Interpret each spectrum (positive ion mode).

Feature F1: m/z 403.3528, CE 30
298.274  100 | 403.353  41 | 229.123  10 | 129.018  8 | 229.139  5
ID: Tentative composition C22H47N2O4+. (p = 0.51).

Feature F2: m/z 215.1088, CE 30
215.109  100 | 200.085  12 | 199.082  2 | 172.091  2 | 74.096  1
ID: Tentative composition C13H13N2O+. What was isolated is the M+2 isotope of that ion.

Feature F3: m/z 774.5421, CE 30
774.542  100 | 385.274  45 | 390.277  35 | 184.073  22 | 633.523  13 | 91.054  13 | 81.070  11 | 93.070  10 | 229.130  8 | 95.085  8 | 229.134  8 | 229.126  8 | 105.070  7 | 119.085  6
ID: Mass differences fit C2H8NO4P to 633.523. Tentative composition C43H78NNaO7P+. Class: Glycerophospholipids. Another ion of the same compound would help confirm this. (p = 0.87).

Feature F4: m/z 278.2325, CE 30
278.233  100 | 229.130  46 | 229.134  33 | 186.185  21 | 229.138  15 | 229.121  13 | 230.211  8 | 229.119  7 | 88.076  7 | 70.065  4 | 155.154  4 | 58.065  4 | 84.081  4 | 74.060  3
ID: Small ions: 155.154 C9H19N2+, 88.076 C4H10NO+, 74.060 C3H8NO+, 70.065 C4H8N+, 58.065 C3H8N+.

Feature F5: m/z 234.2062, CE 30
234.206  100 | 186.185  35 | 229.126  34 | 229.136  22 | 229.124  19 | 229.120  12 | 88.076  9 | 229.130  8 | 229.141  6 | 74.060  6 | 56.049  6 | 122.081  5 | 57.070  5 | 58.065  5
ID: Tentative composition C12H28NO3+. This spectrum alone may not be enough to confirm it.

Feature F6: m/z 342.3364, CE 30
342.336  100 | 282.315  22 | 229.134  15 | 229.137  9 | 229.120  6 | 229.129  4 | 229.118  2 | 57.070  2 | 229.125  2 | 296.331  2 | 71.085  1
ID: Mass differences fit C2H4O2 to 282.315. Fragment formulas: 296.331 C20H42N+, 282.315 C19H40N+, 57.070 C4H9+. Ion C21H44NO2+, likely [M+H]+ of C21H43NO2; structure open.

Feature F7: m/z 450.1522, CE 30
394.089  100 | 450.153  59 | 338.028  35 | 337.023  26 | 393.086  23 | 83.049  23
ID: Mass differences fit C4H8 to 394.089. Small ions: 83.049 C5H7O+. Tentative formulas, best first: C23H25NNaO7+ (score 0.20, explains 68%); C18H29NO10P+ (score 0.19, explains 68%).

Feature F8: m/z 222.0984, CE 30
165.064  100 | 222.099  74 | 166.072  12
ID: Likely Isosepiapterin, CCC(=O)C1=Nc2c([nH]c(N)nc2=O)NC1 or a close isomer (C9H11N5O2, [M+H]+). Class: Pteridines and derivatives. (p = 0.73).
Candidates, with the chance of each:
0.50 Isosepiapterin, CCC(=O)C1=Nc2c([nH]c(N)nc2=O)NC1 as [M+H]+
0.10 Dihydrobiopterin, CC(O)C(O)C1=Nc2c([nH]c(N)nc2=O)NC1 as [M+H-H2O]+
0.40 none of these

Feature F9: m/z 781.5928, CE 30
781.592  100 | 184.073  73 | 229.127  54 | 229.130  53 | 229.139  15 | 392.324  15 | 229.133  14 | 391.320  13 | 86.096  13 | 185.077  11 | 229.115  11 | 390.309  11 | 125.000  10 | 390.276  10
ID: Composition C45H83NO7P+; not identified further. What was isolated is the M+1 isotope of that ion. (p = 0.96).

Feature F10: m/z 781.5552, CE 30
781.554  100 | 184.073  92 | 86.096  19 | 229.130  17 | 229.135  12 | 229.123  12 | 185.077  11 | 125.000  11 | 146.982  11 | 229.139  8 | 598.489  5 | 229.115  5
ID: Probably PC 36:5, C44H78NO8P, as [M+H]+. What was isolated is the M+1 isotope of that ion. (p = 0.88).

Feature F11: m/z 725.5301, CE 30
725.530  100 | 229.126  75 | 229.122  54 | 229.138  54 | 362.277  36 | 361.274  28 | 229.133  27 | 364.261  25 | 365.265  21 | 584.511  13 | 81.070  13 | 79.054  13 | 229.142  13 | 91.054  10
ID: Mass differences fit C2H8NO4P to 584.511. Composition C41H75NO7P+; not identified further. What was isolated is the M+1 isotope of that ion.

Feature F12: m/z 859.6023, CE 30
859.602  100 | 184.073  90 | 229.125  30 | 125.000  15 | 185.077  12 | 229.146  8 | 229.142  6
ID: Probably PC 42:8, C50H84NO8P, as [M+H]+. What was isolated is the M+1 isotope of that ion. (p = 0.73).

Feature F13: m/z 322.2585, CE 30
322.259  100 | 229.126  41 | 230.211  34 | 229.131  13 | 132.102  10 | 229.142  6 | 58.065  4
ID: Small ions: 132.102 C6H14NO2+, 58.065 C3H8N+.

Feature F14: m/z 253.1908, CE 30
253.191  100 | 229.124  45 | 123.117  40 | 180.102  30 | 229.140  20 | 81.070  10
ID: Small ions: 123.117 C9H15+, 81.070 C6H9+.

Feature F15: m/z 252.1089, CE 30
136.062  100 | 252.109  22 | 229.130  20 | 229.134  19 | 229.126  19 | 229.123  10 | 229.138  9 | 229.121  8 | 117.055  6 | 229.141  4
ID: Tentatively 5'-deoxyadenosine, CC1OC(n2cnc3c(N)ncnc32)C(O)C1O (C10H13N5O3, [M+H]+). (p = 0.66).
Candidates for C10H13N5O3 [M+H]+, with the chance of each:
0.66 5'-deoxyadenosine, CC1OC(n2cnc3c(N)ncnc32)C(O)C1O
0.34 none of these

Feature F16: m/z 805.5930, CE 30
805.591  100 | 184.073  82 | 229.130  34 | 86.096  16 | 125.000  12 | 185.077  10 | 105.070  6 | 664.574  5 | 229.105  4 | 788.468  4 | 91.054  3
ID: Tentative composition C47H83NO7P+. What was isolated is the M+1 isotope of that ion. (p = 0.75).

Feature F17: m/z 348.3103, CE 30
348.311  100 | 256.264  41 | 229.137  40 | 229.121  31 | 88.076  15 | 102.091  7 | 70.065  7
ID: Tentative composition C19H42NO4+.

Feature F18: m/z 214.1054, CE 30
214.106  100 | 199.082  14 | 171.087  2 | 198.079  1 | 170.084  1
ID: Composition C13H13N2O+; not identified further. What was isolated is the M+1 isotope of that ion.

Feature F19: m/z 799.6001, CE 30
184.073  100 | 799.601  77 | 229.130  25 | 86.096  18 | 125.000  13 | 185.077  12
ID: Tentative composition C45H85NO8P+.

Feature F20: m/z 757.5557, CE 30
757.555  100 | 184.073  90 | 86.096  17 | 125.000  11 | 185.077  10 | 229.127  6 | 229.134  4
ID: [M+H]+ of PC 34:3, C42H78NO8P. What was isolated is the M+1 isotope of that ion. (p = 0.92).

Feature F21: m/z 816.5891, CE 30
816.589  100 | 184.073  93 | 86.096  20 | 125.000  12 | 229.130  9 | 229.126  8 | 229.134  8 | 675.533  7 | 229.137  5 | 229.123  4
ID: Tentative composition C48H83NO7P+. Class: Glycerophospholipids. (p = 0.87).

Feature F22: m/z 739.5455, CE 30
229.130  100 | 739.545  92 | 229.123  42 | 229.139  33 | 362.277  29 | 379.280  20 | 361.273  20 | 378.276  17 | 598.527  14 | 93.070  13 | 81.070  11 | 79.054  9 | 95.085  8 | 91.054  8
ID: Mass differences fit C2H8NO4P to 598.527. Tentative composition C42H77NO7P+.

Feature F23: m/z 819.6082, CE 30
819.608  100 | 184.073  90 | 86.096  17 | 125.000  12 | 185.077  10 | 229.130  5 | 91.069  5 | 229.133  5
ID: Probably PC O-40:7, C48H84NO7P, as [M+H]+. What was isolated is the M+1 isotope of that ion. (p = 0.85).

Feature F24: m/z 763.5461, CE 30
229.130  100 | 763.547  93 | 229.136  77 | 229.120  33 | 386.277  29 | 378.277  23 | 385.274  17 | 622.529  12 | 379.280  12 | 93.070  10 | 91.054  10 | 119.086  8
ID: Tentative composition C44H77NO7P+.

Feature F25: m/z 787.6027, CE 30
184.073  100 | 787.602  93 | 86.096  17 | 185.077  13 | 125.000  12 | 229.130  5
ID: Composition C44H85NO8P+; not identified further. What was isolated is the M+1 isotope of that ion. (p = 0.96).

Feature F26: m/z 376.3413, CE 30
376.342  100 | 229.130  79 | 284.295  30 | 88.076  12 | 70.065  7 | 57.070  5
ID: Small ions: 88.076 C4H10NO+, 70.065 C4H8N+, 57.070 C4H9+.

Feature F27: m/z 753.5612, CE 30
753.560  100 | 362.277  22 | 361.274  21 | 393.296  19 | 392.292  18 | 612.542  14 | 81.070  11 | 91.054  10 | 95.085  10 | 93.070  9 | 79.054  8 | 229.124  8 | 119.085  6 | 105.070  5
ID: Mass differences fit C2H8NO4P to 612.542. Composition C43H79NO7P+; not identified further. Class: Glycerophospholipids. What was isolated is the M+1 isotope of that ion. (p = 0.98).

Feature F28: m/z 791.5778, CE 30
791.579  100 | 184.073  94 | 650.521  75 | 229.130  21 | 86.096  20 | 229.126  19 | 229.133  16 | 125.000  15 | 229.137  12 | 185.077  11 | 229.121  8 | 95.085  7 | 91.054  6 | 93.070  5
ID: Small ions: 95.085 C7H11+, 93.070 C7H9+, 91.054 C7H7+, 86.096 C5H12N+.

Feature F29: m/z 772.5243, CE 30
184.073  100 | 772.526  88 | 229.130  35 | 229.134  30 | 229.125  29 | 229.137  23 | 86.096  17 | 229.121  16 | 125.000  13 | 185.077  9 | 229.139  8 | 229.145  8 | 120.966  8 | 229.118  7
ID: Tentative composition C43H76NNaO7P+. This scan alone may not settle the call. (p = 0.70).
